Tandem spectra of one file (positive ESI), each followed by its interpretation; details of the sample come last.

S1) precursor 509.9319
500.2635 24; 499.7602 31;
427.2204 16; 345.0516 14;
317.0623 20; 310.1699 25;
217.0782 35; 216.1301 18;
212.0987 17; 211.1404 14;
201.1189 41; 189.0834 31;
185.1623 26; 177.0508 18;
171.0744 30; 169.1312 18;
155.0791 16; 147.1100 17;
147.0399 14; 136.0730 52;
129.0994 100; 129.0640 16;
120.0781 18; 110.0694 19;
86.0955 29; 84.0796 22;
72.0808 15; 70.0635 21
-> Fragments with one fitting formula: 86.0955 C5H12N+, 84.0796 C5H10N+, 72.0808 C4H10N+, 70.0635 C4H8N+. Often a marker: 86.0955 (leucine or isoleucine immonium), 84.0796 (lysine or pipecolate immonium), 70.0635 (proline immonium); isomers are possible. No formula scored well. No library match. It comes off at 179 s.

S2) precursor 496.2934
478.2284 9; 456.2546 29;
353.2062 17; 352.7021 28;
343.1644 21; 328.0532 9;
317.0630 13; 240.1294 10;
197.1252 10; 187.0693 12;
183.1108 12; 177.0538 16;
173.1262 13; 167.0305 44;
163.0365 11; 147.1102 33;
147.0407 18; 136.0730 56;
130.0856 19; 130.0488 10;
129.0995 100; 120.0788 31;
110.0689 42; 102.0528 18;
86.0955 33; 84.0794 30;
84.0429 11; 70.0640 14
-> Fragments with one fitting formula: 86.0955 C5H12N+, 84.0794 C5H10N+, 70.0640 C4H8N+. Often a marker: 86.0955 (leucine or isoleucine immonium), 84.0794 (lysine or pipecolate immonium); isomers are possible. No formula scored well. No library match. It comes off at 171 s.

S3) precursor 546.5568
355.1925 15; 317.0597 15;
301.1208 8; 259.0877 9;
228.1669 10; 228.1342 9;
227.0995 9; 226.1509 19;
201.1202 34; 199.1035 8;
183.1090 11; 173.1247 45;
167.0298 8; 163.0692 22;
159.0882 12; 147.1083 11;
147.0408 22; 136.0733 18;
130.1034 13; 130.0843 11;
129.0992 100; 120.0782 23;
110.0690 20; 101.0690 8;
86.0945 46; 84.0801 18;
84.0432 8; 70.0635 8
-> Fragments with one fitting formula: 101.0690 C4H9N2O+, 86.0945 C5H12N+, 84.0801 C5H10N+, 70.0635 C4H8N+. Often a marker: 86.0945 (leucine or isoleucine immonium), 84.0801 (lysine or pipecolate immonium); isomers are possible. No formula scored well. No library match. It comes off at 180 s.

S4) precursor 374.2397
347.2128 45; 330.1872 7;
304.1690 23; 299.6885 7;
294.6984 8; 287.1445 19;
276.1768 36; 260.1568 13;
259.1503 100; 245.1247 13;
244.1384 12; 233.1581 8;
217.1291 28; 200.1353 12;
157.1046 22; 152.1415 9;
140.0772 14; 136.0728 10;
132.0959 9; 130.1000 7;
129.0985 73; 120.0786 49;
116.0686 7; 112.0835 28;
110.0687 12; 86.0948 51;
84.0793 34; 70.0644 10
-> Fragments with one fitting formula: 116.0686 C5H10NO2+, 86.0948 C5H12N+, 84.0793 C5H10N+, 70.0644 C4H8N+. Often a marker: 86.0948 (leucine or isoleucine immonium), 84.0793 (lysine or pipecolate immonium); isomers are possible. No formula scored well. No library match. It comes off at 184 s.

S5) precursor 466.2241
336.1147 12 "C15H18N3O6+"; 317.0610 4;
246.1417 8 "C10H20N3O4+"; 229.1150 20;
221.0886 21; 212.0885 23;
211.1393 5 "C6H19N4O4+"; 201.1198 6;
200.1354 9; 194.0966 8;
193.0939 83; 187.1047 20;
183.1457 8; 183.1108 5;
177.0528 5 "C10H9O3+"; 166.0830 18;
147.0743 11; 147.0409 7 "C4H7N2O4+";
141.0982 10; 137.0760 11;
136.0731 100; 132.0988 5;
129.0998 15; 120.0780 8;
110.0686 8; 87.0541 6 "C3H7N2O+";
86.0951 10 "C5H12N+"; 84.0811 5 "C5H10N+"
-> Likely formula C21H31N5O7 ([M+H]+, ion C21H32N5O7+). This scan alone may not settle the call. It comes off at 171 s.

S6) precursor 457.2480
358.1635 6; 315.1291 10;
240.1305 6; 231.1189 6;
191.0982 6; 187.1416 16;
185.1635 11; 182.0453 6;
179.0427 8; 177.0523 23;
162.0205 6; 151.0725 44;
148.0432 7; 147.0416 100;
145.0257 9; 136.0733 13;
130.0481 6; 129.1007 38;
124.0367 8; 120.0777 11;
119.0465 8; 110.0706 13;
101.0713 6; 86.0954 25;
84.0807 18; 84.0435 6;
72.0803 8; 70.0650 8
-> Fragments with one fitting formula: 101.0713 C4H9N2O+, 86.0954 C5H12N+, 84.0807 C5H10N+, 72.0803 C4H10N+, 70.0650 C4H8N+. Often a marker: 86.0954 (leucine or isoleucine immonium), 84.0807 (lysine or pipecolate immonium); isomers are possible. No formula scored well. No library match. It comes off at 170 s.

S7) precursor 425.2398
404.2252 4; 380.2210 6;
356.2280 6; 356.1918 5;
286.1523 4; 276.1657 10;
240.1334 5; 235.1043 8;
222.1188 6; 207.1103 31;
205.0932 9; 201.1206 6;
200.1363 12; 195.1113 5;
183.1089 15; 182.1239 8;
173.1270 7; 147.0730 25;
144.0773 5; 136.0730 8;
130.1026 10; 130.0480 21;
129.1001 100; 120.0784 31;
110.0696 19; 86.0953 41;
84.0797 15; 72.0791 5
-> Fragments with one fitting formula: 86.0953 C5H12N+, 84.0797 C5H10N+. Often a marker: 86.0953 (leucine or isoleucine immonium), 84.0797 (lysine or pipecolate immonium); isomers are possible. No formula scored well. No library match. It comes off at 172 s.

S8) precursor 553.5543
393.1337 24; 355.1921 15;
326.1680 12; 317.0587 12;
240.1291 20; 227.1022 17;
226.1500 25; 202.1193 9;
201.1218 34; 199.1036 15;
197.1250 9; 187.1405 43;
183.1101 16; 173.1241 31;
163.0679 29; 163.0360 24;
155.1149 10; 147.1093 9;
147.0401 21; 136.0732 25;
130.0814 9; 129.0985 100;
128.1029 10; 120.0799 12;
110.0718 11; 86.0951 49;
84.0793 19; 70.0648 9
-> Fragments with one fitting formula: 86.0951 C5H12N+, 84.0793 C5H10N+, 70.0648 C4H8N+. Often a marker: 86.0951 (leucine or isoleucine immonium), 84.0793 (lysine or pipecolate immonium); isomers are possible. No formula scored well. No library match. It comes off at 181 s.

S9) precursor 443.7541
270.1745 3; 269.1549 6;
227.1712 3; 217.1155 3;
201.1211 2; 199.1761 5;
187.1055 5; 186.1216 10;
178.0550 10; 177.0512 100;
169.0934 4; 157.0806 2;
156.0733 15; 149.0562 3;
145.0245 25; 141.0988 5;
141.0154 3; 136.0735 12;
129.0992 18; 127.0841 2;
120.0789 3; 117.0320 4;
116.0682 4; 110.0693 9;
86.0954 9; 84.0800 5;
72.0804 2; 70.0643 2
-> Fragments with one fitting formula: 86.0954 C5H12N+, 84.0800 C5H10N+. No formula scored well. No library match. It comes off at 177 s.

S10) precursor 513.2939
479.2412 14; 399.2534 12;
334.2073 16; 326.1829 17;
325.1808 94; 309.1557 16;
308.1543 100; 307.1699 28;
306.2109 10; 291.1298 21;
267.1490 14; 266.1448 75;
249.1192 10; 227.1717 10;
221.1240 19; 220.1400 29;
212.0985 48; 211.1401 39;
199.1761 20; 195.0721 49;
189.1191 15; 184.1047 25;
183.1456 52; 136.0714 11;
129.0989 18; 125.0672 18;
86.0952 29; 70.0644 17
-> Fragments with one fitting formula: 86.0952 C5H12N+, 70.0644 C4H8N+. Often a marker: 86.0952 (leucine or isoleucine immonium), 70.0644 (proline immonium); isomers are possible. No formula scored well. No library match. It comes off at 184 s.

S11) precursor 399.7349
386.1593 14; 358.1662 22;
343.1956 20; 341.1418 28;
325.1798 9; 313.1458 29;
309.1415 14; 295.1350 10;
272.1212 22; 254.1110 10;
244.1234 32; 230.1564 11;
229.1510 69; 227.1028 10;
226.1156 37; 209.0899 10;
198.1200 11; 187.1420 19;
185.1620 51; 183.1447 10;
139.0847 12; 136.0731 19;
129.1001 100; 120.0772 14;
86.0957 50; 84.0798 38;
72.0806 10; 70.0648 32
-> Fragments with one fitting formula: 86.0957 C5H12N+, 84.0798 C5H10N+, 72.0806 C4H10N+, 70.0648 C4H8N+. Often a marker: 86.0957 (leucine or isoleucine immonium), 84.0798 (lysine or pipecolate immonium), 70.0648 (proline immonium); isomers are possible. No formula scored well. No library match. It comes off at 169 s.

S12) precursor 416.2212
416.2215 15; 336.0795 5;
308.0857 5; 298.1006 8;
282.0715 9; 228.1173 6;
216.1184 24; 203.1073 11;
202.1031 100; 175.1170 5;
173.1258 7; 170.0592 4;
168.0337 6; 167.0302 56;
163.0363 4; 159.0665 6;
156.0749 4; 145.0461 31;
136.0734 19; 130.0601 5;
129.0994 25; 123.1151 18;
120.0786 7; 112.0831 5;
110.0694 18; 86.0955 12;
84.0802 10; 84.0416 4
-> Fragments with one fitting formula: 86.0955 C5H12N+, 84.0802 C5H10N+. No formula scored well. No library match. It comes off at 178 s.

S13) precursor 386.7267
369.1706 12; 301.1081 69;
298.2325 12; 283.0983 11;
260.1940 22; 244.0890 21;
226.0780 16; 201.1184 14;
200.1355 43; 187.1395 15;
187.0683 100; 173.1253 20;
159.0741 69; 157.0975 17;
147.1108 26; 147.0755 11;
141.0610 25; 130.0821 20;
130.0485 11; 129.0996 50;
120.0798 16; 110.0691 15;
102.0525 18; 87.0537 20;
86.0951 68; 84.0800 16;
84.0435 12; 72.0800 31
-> Fragments with one fitting formula: 147.1108 C6H15N2O2+, 87.0537 C3H7N2O+, 86.0951 C5H12N+, 84.0800 C5H10N+, 72.0800 C4H10N+. Often a marker: 86.0951 (leucine or isoleucine immonium), 84.0800 (lysine or pipecolate immonium); isomers are possible. No formula scored well. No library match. It comes off at 173 s.

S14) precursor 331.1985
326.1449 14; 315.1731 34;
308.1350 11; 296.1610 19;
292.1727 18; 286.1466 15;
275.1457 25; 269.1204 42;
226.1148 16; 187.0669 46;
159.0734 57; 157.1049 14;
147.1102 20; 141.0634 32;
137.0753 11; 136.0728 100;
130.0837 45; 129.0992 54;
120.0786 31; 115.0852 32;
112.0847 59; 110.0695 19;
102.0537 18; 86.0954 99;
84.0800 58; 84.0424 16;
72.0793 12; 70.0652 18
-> Precursor loses H2O + NH3 to 296.1610. Fragments with one fitting formula: 115.0852 C5H11N2O+, 102.0537 C4H8NO2+, 86.0954 C5H12N+, 84.0800 C5H10N+, 72.0793 C4H10N+, 70.0652 C4H8N+. Often a marker: 86.0954 (leucine or isoleucine immonium), 84.0800 (lysine or pipecolate immonium), 70.0652 (proline immonium); isomers are possible. No formula scored well. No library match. It comes off at 171 s.

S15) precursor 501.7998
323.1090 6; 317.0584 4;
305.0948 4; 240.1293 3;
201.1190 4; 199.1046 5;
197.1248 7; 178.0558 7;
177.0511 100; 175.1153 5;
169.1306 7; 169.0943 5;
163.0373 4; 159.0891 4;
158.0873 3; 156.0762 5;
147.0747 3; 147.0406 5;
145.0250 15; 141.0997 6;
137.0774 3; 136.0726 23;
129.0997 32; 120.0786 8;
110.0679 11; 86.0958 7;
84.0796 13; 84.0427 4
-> Fragments with one fitting formula: 86.0958 C5H12N+, 84.0796 C5H10N+. No formula scored well. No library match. It comes off at 178 s.

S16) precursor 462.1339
336.1122 7; 321.0923 7 "C16H17O7+";
240.1304 9; 229.1155 14;
221.0894 12; 215.1357 8;
212.0886 21; 201.1194 7;
195.0847 8 "C7H15O6+"; 193.0951 56;
191.0973 11; 187.1420 27;
187.1051 12; 178.0585 7;
177.0523 100 "C10H9O3+"; 173.1275 8;
166.0836 12; 147.1083 7;
145.0251 44; 141.1000 15;
136.0738 84 "C8H10NO+"; 130.0841 10 "C6H12NO2+";
129.1000 33; 124.0366 36;
120.0787 15; 110.0692 13;
86.0950 20 "C5H12N+"; 84.0794 15 "C5H10N+"
-> Likely formula C22H23NO10 ([M+H]+, ion C22H24NO10+). Class: Cinnamic acids and derivatives. This scan alone may not settle the call. It comes off at 170 s.
Ranked candidates for C22H23NO10 [M+H]+: COc1cc(C=CC(=O)OCC2OC(OC(=O)c3cccnc3)C(O)C(O)C2O)ccc1O (in silico), p=8%; COc1cc(C=CC(=O)OCC2OC([n+]3cccc(C(=O)[O-])c3)C(O)C(O)C2O)ccc1O (in silico), p=4%; none of these, p=88%

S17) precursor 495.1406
495.1402 100 "C21H28NaO12+ precursor"; 414.0811 3;
409.0753 6; 391.0374 4;
332.0743 6; 295.1037 3 "C11H19O9+";
294.1046 3; 293.0994 3;
265.1754 4; 231.0427 4;
219.1460 4; 201.1195 3;
197.1063 3; 178.0592 3;
177.0497 6 "C8H10NaO3+"; 173.1237 3;
163.0347 4 "C7H8NaO3+"; 155.0812 3;
148.0443 8; 147.0418 40;
145.0255 3 "C7H6NaO2+"; 136.0729 9;
129.0991 18; 120.0785 11;
119.0475 3; 110.0683 9;
84.0782 6; 70.0631 3
-> Likely formula C21H28O12 ([M+Na]+, ion C21H28NaO12+). This ion alone may not settle the call. It comes off at 176 s.

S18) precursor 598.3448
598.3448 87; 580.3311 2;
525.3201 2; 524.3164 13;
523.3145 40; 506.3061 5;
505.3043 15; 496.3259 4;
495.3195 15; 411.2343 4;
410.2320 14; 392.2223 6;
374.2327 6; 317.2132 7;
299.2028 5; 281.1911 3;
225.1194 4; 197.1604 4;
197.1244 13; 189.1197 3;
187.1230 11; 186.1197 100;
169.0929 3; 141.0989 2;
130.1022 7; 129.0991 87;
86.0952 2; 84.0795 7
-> Precursor loses C2H5NO2 to 523.3145. Fragments with one fitting formula: 84.0795 C5H10N+. No formula scored well. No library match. It comes off at 186 s.

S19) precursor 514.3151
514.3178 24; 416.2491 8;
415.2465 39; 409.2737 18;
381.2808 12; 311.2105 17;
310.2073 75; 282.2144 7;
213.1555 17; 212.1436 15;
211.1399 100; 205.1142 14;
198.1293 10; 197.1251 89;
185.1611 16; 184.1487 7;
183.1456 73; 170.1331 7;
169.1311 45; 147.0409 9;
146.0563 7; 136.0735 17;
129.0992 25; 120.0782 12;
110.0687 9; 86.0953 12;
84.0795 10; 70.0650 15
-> Fragments with one fitting formula: 86.0953 C5H12N+, 84.0795 C5H10N+, 70.0650 C4H8N+. Often a marker: 70.0650 (proline immonium); isomers are possible. No formula scored well. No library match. It comes off at 177 s.

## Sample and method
Organism: Solanum tuberosum
Mass spectrometer: maXis
Preparation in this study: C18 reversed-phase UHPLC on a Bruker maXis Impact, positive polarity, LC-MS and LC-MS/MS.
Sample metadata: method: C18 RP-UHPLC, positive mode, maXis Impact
Dataset: Food potato 2018
Tags: Food, potato
